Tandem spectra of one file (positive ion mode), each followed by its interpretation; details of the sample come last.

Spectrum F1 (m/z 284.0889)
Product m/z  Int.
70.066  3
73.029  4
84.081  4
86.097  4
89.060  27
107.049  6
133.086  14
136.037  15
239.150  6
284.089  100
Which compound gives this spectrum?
Fragments: 136.037 C5H7NNaO2+, 107.049 C7H7O+, 73.029 C3H5O2+. Ion formula probably C14H15NNaO4+. Estimated probability 0.56. Eluted at 3.0 min.
Ranked candidates for C14H15NO4 [M+Na]+: O=C(CCc1ccc(O)cc1)N1CCC2OC2C1=O (in silico) (0.12); none of these (0.88)

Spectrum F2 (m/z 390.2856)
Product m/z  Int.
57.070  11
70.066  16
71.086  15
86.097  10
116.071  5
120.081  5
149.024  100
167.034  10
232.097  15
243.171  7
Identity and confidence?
Low-mass fragments fit 71.086 C5H11+, 70.066 C4H8N+, 57.070 C4H9+. Eluted at 3.0 min.

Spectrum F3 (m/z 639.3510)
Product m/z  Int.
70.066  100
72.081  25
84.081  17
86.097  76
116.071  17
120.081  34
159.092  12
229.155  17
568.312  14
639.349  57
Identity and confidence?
C31H48N6NaO7+; most likely C31H48N6O7 as [M+Na]+. No structure assigned. This ion alone may not settle the call. Estimated probability 0.89. Eluted at 3.0 min.

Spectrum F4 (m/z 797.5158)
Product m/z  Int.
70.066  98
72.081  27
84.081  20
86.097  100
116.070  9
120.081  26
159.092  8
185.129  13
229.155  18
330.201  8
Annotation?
C38H69N8O10+; most likely C38H68N8O10 as [M+H]+. No structure assigned. This scan alone may not settle the call. Estimated probability 0.84. Eluted at 3.0 min.

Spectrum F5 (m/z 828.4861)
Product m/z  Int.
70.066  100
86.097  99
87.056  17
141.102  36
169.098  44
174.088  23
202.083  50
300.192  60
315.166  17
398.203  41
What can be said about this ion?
Low-mass fragments fit 87.056 C3H7N2O+, 86.097 C5H12N+, 70.066 C4H8N+. Eluted at 3.0 min.

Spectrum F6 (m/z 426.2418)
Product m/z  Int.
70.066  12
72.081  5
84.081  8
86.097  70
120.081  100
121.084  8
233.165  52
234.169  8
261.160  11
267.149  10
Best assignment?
Main product ions: 233.165 C14H21N2O+, 86.097 C5H12N+, 70.066 C4H8N+. [M+H]+ of C24H31N3O4; a weak lead is Leu-Phe-Phe, CC(C)CC(N)C(=O)NC(Cc1ccccc1)C(=O)NC(Cc1ccccc1)C(=O)O or something close to it. Likely class: Polypeptides. Estimated probability 0.53. Eluted at 3.0 min.
Ranked candidates for C24H31N3O4 [M+H]+: Phe-Leu-Phe, CC(C)CC(NC(=O)C(N)Cc1ccccc1)C(=O)NC(Cc1ccccc1)C(=O)O (0.25); Leu-Phe-Phe, CC(C)CC(N)C(=O)NC(Cc1ccccc1)C(=O)NC(Cc1ccccc1)C(=O)O (0.14); Phe-Phe-Leu, CC(C)CC(NC(=O)C(Cc1ccccc1)NC(=O)C(N)Cc1ccccc1)C(=O)O (0.04); Phe-Ile-Phe, CCC(C)C(NC(=O)C(N)Cc1ccccc1)C(=O)NC(Cc1ccccc1)C(=O)O (0.03); none of these (0.54)

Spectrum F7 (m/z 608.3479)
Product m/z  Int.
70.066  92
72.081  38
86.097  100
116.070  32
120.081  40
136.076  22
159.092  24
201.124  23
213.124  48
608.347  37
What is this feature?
Low-mass fragments fit 86.097 C5H12N+, 72.081 C4H10N+, 70.066 C4H8N+. Eluted at 3.0 min.

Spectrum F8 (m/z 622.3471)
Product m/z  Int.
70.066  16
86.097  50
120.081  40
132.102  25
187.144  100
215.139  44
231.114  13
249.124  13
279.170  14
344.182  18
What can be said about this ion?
Low-mass fragments fit 86.097 C5H12N+, 70.066 C4H8N+. Eluted at 3.1 min.

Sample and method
Source: Mus musculus
Instrument: QExactive
Strain: DBA/2J
Material: feces
Time: 1 week
Data set: Mouse Paroxetine administration
Keywords: fecal metabolome, paroxetine, mouse
Repository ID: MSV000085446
